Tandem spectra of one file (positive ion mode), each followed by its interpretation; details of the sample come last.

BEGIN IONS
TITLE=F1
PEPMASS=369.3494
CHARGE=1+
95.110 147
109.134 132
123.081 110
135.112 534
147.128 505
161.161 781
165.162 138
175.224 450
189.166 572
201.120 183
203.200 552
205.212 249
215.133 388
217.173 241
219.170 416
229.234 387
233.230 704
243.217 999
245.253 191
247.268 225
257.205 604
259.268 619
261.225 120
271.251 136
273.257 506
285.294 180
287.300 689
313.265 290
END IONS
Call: Tentative composition C27H45+. A better scan would help confirm this. Some main peaks are unassigned, so the spectrum may be mixed. RT 1709 s.

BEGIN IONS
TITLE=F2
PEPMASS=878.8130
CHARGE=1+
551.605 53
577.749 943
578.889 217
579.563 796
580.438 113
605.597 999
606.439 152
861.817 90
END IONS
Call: Tentative composition C55H108NO6+. A better scan would help confirm this. RT 1709 s.

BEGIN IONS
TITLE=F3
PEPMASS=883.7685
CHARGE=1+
577.558 91
579.574 89
599.566 891
600.525 131
601.552 762
602.515 86
605.560 126 C41H74NaO+
627.570 999 C42H75O3+
628.550 118
END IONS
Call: C55H104NaO6+; most likely C55H104O6 as [M+Na]+. No structure assigned. Likely class: Glycerolipids. A better scan would help confirm this. RT 1713 s.

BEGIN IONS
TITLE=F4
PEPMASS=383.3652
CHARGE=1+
95.085 63 C7H11+
97.101 30 C7H13+
107.085 25 C8H11+
109.101 80 C8H13+
121.101 41 C9H13+
123.117 51 C9H15+
133.101 34 C10H13+
135.117 135 C10H15+
137.132 28 C10H17+
147.117 170 C11H15+
149.132 83 C11H17+
161.132 175 C12H17+
163.148 55 C12H19+
175.148 86 C13H19+
189.164 64 C14H21+
201.163 33 C15H21+
203.179 65 C15H23+
215.179 70 C16H23+
217.195 32 C16H25+
229.195 37 C17H25+
243.210 69 C18H27+
247.242 40 C18H31+
257.226 66 C19H29+
261.257 25 C19H33+
273.257 54 C20H33+
287.273 37 C21H35+ (loss of C7H12)
301.288 42 C22H37+ (loss of C6H10)
383.366 999 C28H47+ precursor
END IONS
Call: The ion is C28H47+. Likely class: Steroids and steroid derivatives. RT 1713 s.
Possible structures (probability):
  Campesterol, CC(C)C(C)CCC(C)C1CCC2C3CC=C4CC(O)CCC4(C)C3CCC12C as [M+H-H2O]+ (30%)
  6alpha-hydroxycampestanol, CC(C)C(C)CCC(C)C1CCC2C3CC(O)C4CC(O)CCC4(C)C3CCC12C as [M+H-2H2O]+ (4%)
  other (66%)

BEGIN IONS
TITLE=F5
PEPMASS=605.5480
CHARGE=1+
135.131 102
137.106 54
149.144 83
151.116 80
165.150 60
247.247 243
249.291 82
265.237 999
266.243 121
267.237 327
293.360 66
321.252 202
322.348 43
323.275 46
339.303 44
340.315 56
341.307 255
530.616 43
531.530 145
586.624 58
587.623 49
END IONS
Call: The ion is C39H73O4+. A better scan would help confirm this. RT 1714 s.

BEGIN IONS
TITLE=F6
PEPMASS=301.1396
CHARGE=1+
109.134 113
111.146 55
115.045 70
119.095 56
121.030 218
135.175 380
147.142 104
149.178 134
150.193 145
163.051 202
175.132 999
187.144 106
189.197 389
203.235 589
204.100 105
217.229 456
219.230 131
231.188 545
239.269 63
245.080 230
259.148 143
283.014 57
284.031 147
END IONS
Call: C16H22NaO4+; most likely C16H22O4 as [M+Na]+. No structure assigned. RT 1716 s.

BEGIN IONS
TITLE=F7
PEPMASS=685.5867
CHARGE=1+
147.117 41 C11H15+
161.132 39 C12H17+
303.229 919 C18H32NaO2+
317.245 53 C19H34NaO2+
383.366 120 C28H47+
685.588 999 C46H78NaO2+ precursor
END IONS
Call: Tentatively SE 28:1/18:2, CCCCCC=CCC=CCCCCCCCC(=O)OC1CCC2(C)C(=CCC3C2CCC2(C)C(C(C)CCC(C)C(C)C)CCC32)C1 or a related isomer (C46H78O2, [M+Na]+). Likely class: Steroids and steroid derivatives. RT 1718 s.
Possible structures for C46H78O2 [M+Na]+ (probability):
  SE 28:1/18:2, CCCCCC=CCC=CCCCCCCCC(=O)OC1CCC2(C)C(=CCC3C2CCC2(C)C(C(C)CCC(C)C(C)C)CCC32)C1 (54%)
  CCCCCC=CCC=CCCCCCCCC(=O)OC1CCC2(C)C(=CCC3(C)C2CCC2(C)C(C(C)CCCC(C)C)CCC23)C1 (8%)
  CCCCCC=CCC=CCCCCCCCC(=O)OC1CCC2(C)C(=CCC3C2CCC2(C)C(C(C)CCCCC(C)C)CCC32)C1 (6%)
  other (32%)

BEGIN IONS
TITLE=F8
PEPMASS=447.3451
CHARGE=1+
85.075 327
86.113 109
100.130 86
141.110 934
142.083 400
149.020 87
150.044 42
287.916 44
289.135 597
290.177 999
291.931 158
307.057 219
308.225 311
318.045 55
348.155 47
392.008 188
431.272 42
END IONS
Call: Tentative composition C28H47O4+. Some main peaks are unassigned, so the spectrum may be mixed. RT 1723 s.

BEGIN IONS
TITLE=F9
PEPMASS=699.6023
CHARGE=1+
147.117 40 C11H15+
161.132 47 C12H17+
303.229 999 C18H32NaO2+
304.233 59
397.382 122 C29H49+
699.604 962 C47H80NaO2+ precursor
END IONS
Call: Likely SE 29:1/18:2, CCCCCC=CCC=CCCCCCCCC(=O)OC1CCC2(C)C(=CCC3C2CCC2(C)C(C(C)CCC(CC)C(C)C)CCC32)C1 or a close isomer (C47H80O2, [M+Na]+). Likely class: Steroids and steroid derivatives. RT 1725 s.
Possible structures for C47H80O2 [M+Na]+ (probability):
  SE 29:1/18:2, CCCCCC=CCC=CCCCCCCCC(=O)OC1CCC2(C)C(=CCC3C2CCC2(C)C(C(C)CCC(CC)C(C)C)CCC32)C1 (79%)
  other (21%)

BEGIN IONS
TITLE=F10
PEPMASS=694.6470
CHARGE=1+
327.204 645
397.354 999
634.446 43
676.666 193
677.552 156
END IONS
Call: Tentative composition C47H84NO2+. A better scan would help confirm this. Some main peaks are unassigned, so the spectrum may be mixed. RT 1728 s.

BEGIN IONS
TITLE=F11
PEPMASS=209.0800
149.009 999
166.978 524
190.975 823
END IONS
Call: Tentative composition C11H13O4+. Some main peaks are unassigned, so the spectrum may be mixed. RT 1731 s.

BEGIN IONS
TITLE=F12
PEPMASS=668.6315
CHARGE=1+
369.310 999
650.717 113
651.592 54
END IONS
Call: The ion is C45H82NO2+. A better scan would help confirm this. Some main peaks are unassigned, so the spectrum may be mixed. RT 1732 s.

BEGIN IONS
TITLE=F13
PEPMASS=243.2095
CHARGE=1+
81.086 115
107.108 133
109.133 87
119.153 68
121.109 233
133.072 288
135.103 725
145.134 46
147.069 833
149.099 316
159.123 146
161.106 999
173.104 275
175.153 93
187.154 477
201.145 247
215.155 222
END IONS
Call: The ion is C18H27+. A better scan would help confirm this. Some main peaks are unassigned, so the spectrum may be mixed. RT 1737 s.

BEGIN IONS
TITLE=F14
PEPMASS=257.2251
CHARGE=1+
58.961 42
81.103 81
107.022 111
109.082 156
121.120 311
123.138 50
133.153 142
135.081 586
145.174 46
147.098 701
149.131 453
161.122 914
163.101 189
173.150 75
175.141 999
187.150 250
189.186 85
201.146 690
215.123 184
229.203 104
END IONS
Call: The ion is C19H29+. A better scan would help confirm this. Some main peaks are unassigned, so the spectrum may be mixed. RT 1737 s.

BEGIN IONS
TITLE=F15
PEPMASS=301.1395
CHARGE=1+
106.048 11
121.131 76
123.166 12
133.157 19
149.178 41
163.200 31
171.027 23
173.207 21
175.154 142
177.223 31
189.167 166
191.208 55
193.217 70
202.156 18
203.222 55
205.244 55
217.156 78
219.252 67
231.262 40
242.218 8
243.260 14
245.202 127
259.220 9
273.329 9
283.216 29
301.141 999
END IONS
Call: Tentative composition C16H22NaO4+. A better scan would help confirm this. RT 1742 s.

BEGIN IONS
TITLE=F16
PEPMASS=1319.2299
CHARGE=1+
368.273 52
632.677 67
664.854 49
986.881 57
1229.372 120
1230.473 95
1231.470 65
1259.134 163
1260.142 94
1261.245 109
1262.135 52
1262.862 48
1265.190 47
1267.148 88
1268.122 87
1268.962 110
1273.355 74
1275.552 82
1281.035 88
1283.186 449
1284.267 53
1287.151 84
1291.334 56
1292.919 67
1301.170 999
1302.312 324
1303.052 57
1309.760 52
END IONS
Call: Tentative composition C90H160NO4+. This ion alone may not settle the call. RT 1743 s.

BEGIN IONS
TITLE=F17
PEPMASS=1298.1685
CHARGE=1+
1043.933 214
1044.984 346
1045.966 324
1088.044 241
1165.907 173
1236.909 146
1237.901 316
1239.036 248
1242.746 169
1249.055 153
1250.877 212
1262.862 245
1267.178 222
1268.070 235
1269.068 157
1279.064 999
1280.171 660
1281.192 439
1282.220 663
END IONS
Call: Tentative composition C90H153O4+. This ion alone may not settle the call. RT 1744 s.

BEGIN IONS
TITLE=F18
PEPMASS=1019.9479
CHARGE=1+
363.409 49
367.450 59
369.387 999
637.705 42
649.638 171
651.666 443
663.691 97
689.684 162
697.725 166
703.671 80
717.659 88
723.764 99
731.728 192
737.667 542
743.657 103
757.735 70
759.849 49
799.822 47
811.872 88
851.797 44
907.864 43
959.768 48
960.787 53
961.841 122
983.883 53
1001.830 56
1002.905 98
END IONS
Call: Tentative composition C72H123O2+. A better scan would help confirm this. Some main peaks are unassigned, so the spectrum may be mixed. RT 1745 s.

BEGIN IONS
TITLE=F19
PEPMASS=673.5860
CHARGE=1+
95.085 56 C7H11+
109.101 52 C8H13+
135.117 64 C10H15+
147.116 106 C11H15+
149.132 56 C11H17+
161.132 106 C12H17+
175.148 55 C13H19+
303.229 188 C18H32NaO2+
304.232 156
305.245 997 C18H34NaO2+
369.351 293 C27H45+
673.586 999 C45H78NaO2+ precursor
END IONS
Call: A weak lead: CE 18:1, C45H78O2, [M+Na]+. RT 1749 s.

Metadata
Organism or sample type: Homo sapiens
MS platform: LTQ Velos ETD
Method: LC-MS/MS lipidomics, positive mode
Clinical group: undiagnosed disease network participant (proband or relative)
Material: blood plasma
Data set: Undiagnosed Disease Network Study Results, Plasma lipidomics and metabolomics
